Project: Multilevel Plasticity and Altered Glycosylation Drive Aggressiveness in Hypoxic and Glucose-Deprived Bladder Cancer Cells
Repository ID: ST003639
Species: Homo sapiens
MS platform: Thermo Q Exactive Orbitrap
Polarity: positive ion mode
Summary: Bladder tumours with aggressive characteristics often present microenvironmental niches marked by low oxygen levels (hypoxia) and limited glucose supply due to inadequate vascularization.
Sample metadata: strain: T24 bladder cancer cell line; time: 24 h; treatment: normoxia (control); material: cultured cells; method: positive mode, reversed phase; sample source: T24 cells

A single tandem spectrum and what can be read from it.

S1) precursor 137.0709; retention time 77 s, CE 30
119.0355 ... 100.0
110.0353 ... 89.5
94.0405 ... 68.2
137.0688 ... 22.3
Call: Composition C7H9N2O+; not identified further. This scan alone may not settle the call. The spectrum may be mixed.
